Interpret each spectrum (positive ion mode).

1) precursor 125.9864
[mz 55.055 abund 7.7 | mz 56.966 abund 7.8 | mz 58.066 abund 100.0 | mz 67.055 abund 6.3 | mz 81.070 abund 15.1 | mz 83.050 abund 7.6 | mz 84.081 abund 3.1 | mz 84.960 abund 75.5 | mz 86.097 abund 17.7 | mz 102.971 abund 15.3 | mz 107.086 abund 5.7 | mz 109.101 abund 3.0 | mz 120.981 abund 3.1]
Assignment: Likely inorganic or metal-containing ion. This scan alone may not settle the call. (p = 0.77). RT = 5.7 min

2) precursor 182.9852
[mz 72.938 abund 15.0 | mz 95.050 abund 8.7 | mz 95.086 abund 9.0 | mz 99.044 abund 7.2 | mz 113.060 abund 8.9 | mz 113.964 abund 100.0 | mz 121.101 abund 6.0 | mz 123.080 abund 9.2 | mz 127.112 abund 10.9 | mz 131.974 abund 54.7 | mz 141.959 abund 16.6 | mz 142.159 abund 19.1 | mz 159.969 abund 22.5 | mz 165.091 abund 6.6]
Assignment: Likely inorganic or metal-containing ion. This scan alone may not settle the call. (p = 0.78). RT = 5.7 min

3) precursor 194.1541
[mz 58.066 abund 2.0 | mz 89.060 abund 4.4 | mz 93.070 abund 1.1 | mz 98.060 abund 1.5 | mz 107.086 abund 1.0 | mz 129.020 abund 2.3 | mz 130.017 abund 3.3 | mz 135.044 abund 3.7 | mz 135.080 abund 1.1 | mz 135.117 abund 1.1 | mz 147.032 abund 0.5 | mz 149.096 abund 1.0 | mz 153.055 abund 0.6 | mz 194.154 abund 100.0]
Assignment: Best ion formula, uncertain: C12H20NO+. This spectrum alone may not be enough to confirm it. RT = 5.7 min

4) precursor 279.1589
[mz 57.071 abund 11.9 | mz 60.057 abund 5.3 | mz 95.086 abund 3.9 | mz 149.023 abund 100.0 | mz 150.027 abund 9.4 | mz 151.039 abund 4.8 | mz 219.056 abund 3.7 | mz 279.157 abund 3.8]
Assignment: Ion C16H23O4+, likely [M+H]+ of C16H22O4; structure open. Likely class: Benzene and substituted derivatives. (p = 0.97). RT = 5.7 min.
Assigned peaks: 279.157 = C16H23O4+ (precursor); 151.039 = C8H7O3+; 149.023 = C8H5O3+; 57.071 = C4H9+
Possible structures for C16H22O4 [M+H]+ (probability): Dibutyl phthalate, CCCCOC(=O)c1ccccc1C(=O)OCCCC (30%); Diisobutyl phthalate, CC(C)COC(=O)c1ccccc1C(=O)OCC(C)C (8%); not listed (62%)

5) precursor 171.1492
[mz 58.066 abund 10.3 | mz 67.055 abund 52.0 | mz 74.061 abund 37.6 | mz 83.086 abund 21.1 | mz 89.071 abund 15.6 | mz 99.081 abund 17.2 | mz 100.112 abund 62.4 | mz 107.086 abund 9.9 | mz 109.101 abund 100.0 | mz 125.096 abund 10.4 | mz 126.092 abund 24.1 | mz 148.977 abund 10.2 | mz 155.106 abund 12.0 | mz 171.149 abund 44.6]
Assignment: Ion C9H19N2O+, likely [M+H]+ of C9H18N2O; structure open. (p = 0.85). RT = 5.7 min.
Assigned peaks: 171.149 = C9H19N2O+ (precursor); 126.092 = C7H12NO+ (C2H7N lost); 125.096 = C8H13O+ (CH6N2 lost); 109.101 = C8H13+ (CH6N2O lost); 107.086 = C8H11+ (CH8N2O lost); 100.112 = C6H14N+ (C3H5NO lost); 99.081 = C6H11O+ (C3H8N2 lost); 89.071 = C3H9N2O+ (C6H10 lost); 83.086 = C6H11+ (C3H8N2O lost); 74.061 = C3H8NO+ (C6H11N lost); 67.055 = C5H7+; 58.066 = C3H8N+

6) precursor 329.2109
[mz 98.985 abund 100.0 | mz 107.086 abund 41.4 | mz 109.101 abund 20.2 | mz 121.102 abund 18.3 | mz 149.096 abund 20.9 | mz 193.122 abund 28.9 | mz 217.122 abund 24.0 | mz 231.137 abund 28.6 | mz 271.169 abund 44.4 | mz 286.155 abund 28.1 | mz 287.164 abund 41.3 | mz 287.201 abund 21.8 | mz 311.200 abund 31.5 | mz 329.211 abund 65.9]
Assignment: Ion C21H29O3+, likely [M+H]+ of C21H28O3; structure open. Likely class: Benzopyrans. (p = 0.81). RT = 5.7 min.
Assigned peaks: 329.211 = C21H29O3+ (precursor); 311.200 = C21H27O2+ (H2O lost); 287.201 = C19H27O2+ (C2H2O lost); 287.164 = C18H23O3+ (C3H6 lost); 271.169 = C18H23O2+ (C3H6O lost); 231.137 = C15H19O2+ (C6H10O lost); 217.122 = C14H17O2+; 193.122 = C12H17O2+; 149.096 = C10H13O+; 121.102 = C9H13+; 109.101 = C8H13+; 107.086 = C8H11+
Possible structures for C21H28O3 [M+H]+ (probability): CCCCCc1cc(O)c2c(c1)OC(C)(C)C1=C2C(=O)C(C)CC1 (8%); CCCCCc1cc(O)c2c(c1)OC(C)(C)C1=C2CC(C)CC1=O (8%); not listed (84%)

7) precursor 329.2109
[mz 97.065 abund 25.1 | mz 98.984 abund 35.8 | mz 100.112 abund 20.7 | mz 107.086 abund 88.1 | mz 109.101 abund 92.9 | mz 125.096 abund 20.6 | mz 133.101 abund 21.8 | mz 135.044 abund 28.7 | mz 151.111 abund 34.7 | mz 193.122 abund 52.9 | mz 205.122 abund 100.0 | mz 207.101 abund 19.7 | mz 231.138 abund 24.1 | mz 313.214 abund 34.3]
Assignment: Ion C21H29O3+, likely [M+H]+ of C21H28O3; structure open. (p = 0.74). RT = 5.7 min.
Assigned peaks: 231.138 = C15H19O2+ (C6H10O lost); 207.101 = C12H15O3+; 205.122 = C13H17O2+; 193.122 = C12H17O2+; 151.111 = C10H15O+; 135.044 = C8H7O2+; 133.101 = C10H13+; 125.096 = C8H13O+; 109.101 = C8H13+; 107.086 = C8H11+; 97.065 = C6H9O+

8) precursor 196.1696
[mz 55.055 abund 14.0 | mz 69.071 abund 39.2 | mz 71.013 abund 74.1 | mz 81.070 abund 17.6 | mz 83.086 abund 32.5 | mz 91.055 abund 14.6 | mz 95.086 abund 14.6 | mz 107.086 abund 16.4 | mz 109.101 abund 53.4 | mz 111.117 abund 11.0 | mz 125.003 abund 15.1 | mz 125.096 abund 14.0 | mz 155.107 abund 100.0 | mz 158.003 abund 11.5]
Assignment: Best ion formula, uncertain: C12H22NO+. (p = 0.65). RT = 5.8 min.
Assigned peaks: 125.096 = C8H13O+ (C4H9N lost); 111.117 = C8H15+ (C4H7NO lost); 109.101 = C8H13+ (C4H9NO lost); 107.086 = C8H11+ (C4H11NO lost); 95.086 = C7H11+; 91.055 = C7H7+; 83.086 = C6H11+; 81.070 = C6H9+; 69.071 = C5H9+; 55.055 = C4H7+

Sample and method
Study organism: Water
Preparation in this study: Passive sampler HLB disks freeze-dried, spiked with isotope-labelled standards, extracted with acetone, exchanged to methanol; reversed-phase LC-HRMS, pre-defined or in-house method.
Method: in-house method, reversed-phase LC-HRMS
Material: river water passive sampler extract
Keywords: Network
MassIVE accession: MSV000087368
